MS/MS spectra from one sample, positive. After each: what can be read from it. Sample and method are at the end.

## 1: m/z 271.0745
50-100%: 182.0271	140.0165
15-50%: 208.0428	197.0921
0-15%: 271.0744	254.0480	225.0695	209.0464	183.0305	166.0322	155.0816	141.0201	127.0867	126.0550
[M+H]+ of C11H14N2O4S, probably 3-(Cystein-S-yl)paracetamol, CC(=O)Nc1ccc(O)c(SCC(N)C(=O)O)c1. Class: Carboxylic acids and derivatives. Confidence 0.76. Retention time: 0.5 min.
Annotated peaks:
- 271.0744: C11H15N2O4S+ (precursor)
- 254.0480: C11H12NO4S+ (NH3 lost)
- 225.0695: C10H13N2O2S+ (CH2O2 lost)
- 208.0428: C10H10NO2S+ (CH5NO2 lost)
- 197.0921: C9H13N2O3+ (C2H2OS lost)
- 182.0271: C8H8NO2S+ (*Sc1cc(NC(C)=O)ccc1O)
- 166.0322: C8H8NOS+
- 140.0165: C6H6NOS+
- 127.0867: C6H11N2O+
Possible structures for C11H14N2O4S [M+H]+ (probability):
- 0.76 3-(Cystein-S-yl)paracetamol, CC(=O)Nc1ccc(O)c(SCC(N)C(=O)O)c1
- 0.24 not listed

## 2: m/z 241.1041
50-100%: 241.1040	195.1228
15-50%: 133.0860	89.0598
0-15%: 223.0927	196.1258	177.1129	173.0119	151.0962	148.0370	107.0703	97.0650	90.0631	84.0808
Ion formula probably C10H18NaO5+. Retention time: 0.6 min.

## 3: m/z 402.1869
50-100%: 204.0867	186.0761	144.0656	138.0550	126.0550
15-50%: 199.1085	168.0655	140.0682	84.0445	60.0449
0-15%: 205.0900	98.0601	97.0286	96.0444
C17H28N3O8+; most likely C17H27N3O8 as [M+H]+. No structure assigned. Class: Organooxygen compounds. Confidence 0.83. Retention time: 0.6 min.
Annotated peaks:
- 204.0867: C8H14NO5+
- 199.1085: C9H15N2O3+
- 186.0761: C8H12NO4+
- 168.0655: C8H10NO3+
- 144.0656: C6H10NO3+
- 138.0550: C7H8NO2+
- 126.0550: C6H8NO2+
- 98.0601: C5H8NO+
- 97.0286: C5H5O2+
- 96.0444: C5H6NO+
- 84.0445: C4H6NO+
- 60.0449: C2H6NO+

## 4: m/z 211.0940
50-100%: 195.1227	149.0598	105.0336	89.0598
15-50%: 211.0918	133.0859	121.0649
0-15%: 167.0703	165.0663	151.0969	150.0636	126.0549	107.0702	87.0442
Ion formula probably C9H16NaO4+. May be an in-source fragment. Confidence 0.80. Retention time: 0.6 min.
Annotated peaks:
- 211.0918: C9H16NaO4+ (precursor)
- 151.0969: C6H15O4+ (C3HNa lost)
- 133.0859: C6H13O3+ (C3H3NaO lost)
- 121.0649: C8H9O+ (CH7NaO3 lost)
- 107.0702: C4H11O3+
- 105.0336: C7H5O+
- 89.0598: C4H9O2+
- 87.0442: C4H7O2+

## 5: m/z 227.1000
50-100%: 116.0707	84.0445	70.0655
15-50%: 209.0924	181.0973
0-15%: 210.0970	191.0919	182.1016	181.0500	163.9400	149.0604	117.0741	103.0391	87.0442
C10H15N2O4+; most likely C10H14N2O4 as [M+H]+. No structure assigned. Class: Carboxylic acids and derivatives. Confidence 0.76. Retention time: 0.6 min.
Annotated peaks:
- 209.0924: C10H13N2O3+ (H2O lost)
- 181.0973: C9H13N2O2+ (CH2O2 lost)
- 181.0500: C9H9O4+ (CH6N2 lost)
- 116.0707: C5H10NO2+
- 103.0391: C4H7O3+
- 87.0442: C4H7O2+
- 84.0445: C4H6NO+
- 70.0655: C4H8N+

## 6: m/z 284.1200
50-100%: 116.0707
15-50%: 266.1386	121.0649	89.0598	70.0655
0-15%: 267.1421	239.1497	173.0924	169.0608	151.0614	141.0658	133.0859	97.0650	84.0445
By mass alone: 116.0707 C5H10NO2+, 89.0598 C4H9O2+, 84.0445 C4H6NO+, 70.0655 C4H8N+. Often a marker: 89.0598 (polyethylene glycol unit), 70.0655 (proline immonium); isomers are possible. Retention time: 0.6 min.

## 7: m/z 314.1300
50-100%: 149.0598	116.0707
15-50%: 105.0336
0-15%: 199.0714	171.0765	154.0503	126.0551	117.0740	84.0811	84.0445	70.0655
By mass alone: 116.0707 C5H10NO2+, 70.0655 C4H8N+. Retention time: 0.6 min.

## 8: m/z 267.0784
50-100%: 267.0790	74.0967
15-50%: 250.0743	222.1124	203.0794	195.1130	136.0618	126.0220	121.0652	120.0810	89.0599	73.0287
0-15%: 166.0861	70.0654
C10H16N2NaO3S+; most likely C10H16N2O3S as [M+Na]+. No structure assigned. This scan alone may not settle the call. Confidence 0.83. Retention time: 0.6 min.
Annotated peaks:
- 267.0790: C10H16N2NaO3S+ (precursor)
- 250.0743: C10H15N2NaO2S+•
- 203.0794: C9H12N2NaO2+ (CH4OS lost)
- 195.1130: C10H15N2O2+ (HNaOS lost)
- 166.0861: C9H12NO2+
- 126.0220: C2H8NO3S+
- 121.0652: C8H9O+
- 120.0810: C8H10N+
- 89.0599: C4H9O2+
- 74.0967: C4H12N+
- 73.0287: C3H5O2+
- 70.0654: C4H8N+
Possible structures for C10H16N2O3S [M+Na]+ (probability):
- 0.28 Cyclo(L-Pro-OMet), C[S+]([O-])CCC1NC(=O)C2CCCN2C1=O
- 0.72 not listed

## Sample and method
Sample origin: Homo sapiens
Instrument: Q Exactive
Time: day 2
Material: feces
Extract: ethanol-water (9:1)
Method: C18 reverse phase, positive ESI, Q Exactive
